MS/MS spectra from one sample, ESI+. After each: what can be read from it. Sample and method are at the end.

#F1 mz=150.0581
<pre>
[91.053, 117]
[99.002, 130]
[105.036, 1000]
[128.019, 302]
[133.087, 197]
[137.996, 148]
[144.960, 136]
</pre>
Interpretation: Tentative composition C5H12NO2S+. RT 116 s.

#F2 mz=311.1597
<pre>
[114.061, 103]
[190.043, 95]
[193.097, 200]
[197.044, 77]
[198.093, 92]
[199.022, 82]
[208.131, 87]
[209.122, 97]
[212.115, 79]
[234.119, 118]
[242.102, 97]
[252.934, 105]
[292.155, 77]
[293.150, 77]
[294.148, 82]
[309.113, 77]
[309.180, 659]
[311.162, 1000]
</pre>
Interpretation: Precursor loses H2O to 293.150. RT 128 s.

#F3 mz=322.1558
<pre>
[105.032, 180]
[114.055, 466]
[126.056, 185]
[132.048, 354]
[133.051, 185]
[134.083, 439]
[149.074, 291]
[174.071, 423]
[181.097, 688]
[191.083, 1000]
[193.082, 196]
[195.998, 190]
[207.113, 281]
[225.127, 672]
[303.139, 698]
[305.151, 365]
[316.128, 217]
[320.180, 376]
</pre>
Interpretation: Tentative composition C19H20N3O2+. A better scan would help confirm this. RT 134 s.

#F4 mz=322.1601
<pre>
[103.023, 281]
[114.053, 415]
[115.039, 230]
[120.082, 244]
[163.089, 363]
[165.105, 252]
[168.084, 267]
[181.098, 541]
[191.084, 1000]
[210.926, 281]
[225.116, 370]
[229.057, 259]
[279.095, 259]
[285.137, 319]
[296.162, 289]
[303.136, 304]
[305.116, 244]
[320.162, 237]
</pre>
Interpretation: By mass alone: 115.039 C5H7O3+. RT 135 s.

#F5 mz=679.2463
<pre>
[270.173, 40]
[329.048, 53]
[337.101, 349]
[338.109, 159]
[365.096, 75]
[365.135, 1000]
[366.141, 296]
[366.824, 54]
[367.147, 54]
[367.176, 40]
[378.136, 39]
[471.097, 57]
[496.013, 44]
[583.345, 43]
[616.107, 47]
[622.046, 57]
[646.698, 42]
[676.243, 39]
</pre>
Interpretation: Unknown. RT 136 s.

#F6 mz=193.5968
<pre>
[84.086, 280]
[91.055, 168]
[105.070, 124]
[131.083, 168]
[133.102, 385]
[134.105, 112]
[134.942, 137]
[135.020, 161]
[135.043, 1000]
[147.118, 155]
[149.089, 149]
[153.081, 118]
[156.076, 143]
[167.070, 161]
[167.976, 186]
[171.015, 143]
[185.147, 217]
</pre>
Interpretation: No confident match or formula. RT 141 s.

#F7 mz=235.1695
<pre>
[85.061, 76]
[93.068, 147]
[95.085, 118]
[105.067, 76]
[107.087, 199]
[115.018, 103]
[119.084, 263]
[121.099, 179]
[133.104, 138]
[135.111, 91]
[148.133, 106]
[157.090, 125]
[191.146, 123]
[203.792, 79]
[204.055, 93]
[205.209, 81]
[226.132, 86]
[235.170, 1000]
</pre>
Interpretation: Ion formula C15H23O2+; adduct and structure open. RT 142 s.

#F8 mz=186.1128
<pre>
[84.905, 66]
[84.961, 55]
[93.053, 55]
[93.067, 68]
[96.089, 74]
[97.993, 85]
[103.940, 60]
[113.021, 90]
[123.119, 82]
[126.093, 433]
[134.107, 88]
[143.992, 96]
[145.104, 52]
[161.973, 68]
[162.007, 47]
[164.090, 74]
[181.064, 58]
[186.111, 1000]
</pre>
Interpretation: C9H16NO3+; most likely C9H15NO3 as [M+H]+. No structure assigned. RT 145 s.

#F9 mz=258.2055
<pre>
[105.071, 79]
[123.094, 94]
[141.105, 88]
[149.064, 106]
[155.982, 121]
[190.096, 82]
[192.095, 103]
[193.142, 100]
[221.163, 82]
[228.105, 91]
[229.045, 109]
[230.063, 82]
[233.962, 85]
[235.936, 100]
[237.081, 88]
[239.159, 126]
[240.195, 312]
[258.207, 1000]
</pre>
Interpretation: Tentative composition C14H28NO3+. A better scan would help confirm this. RT 146 s.

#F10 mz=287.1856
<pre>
[105.072, 36]
[133.103, 71]
[156.009, 62]
[173.132, 60] C13H17+
[177.128, 36]
[179.105, 46]
[192.149, 41]
[193.116, 35]
[195.137, 38]
[197.120, 38]
[205.159, 41] C14H21O+ (CH6O4 lost)
[215.146, 35]
[233.153, 95] C15H21O2+ (3 H2O lost)
[251.167, 154]
[263.075, 35]
[269.175, 1000] C15H25O4+ (H2O lost)
[270.180, 139]
[285.169, 38]
</pre>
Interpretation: C15H27O5+; most likely C15H26O5 as [M+H]+. No structure assigned. (p = 0.86). RT 148 s.

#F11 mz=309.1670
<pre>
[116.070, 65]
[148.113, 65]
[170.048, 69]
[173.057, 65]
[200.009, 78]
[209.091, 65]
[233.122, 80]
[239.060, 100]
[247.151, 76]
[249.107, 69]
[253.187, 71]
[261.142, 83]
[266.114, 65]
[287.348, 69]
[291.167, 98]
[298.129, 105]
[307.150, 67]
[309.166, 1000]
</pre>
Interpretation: Ion formula C15H26NaO5+; adduct and structure open. Another ion of the same compound would help confirm this. RT 149 s.

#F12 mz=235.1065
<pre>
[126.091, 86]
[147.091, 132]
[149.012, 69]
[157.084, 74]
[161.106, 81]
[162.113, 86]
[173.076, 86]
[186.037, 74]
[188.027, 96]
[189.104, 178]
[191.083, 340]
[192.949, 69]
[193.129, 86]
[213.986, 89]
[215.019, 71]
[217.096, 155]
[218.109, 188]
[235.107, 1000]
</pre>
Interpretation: Ion formula C12H15N2O3+; adduct and structure open. A better scan would help confirm this. RT 157 s.

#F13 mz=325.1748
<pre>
[114.065, 34]
[126.091, 97] C7H12NO+
[136.076, 165] C8H10NO+
[139.055, 32]
[164.071, 536] C9H10NO2+
[165.071, 52]
[165.133, 50]
[182.082, 1000] C9H12NO3+
[183.065, 37]
[183.084, 71]
[203.074, 31]
[208.133, 51] C12H18NO2+
[210.114, 32]
[222.073, 34]
[252.156, 31]
[278.111, 41]
[309.140, 38]
[323.144, 47]
</pre>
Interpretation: Tentative composition C16H25N2O5+. Another ion of the same compound would help confirm this. (p = 0.51). RT 157 s.

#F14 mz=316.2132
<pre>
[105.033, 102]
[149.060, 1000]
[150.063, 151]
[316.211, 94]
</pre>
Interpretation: Tentative formulas, best first: C16H30NO5+ 0.84. The first would be C16H29NO5 as [M+H]+. Assuming C16H30NO5+: peaks explained: 149.060 C9H9O2+, 105.033 C7H5O+. RT 167 s.

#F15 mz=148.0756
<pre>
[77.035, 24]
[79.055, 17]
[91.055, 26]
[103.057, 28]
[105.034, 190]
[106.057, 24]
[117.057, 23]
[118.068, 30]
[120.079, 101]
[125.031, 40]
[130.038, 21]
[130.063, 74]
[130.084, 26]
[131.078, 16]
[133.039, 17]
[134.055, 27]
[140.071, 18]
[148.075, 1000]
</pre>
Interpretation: C9H10NO+; most likely C9H9NO as [M+H]+. No structure assigned. RT 171 s.

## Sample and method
Organism or sample type: Homo sapiens
MS platform: impact
Study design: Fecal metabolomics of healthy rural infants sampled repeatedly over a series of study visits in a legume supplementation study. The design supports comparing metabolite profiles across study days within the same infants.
Material: feces
Extract: ethanol-water (9:1)
Method: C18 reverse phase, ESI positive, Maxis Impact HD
Time: day 18
Clinical group: healthy
Data set: Malawi Legume Study
Repository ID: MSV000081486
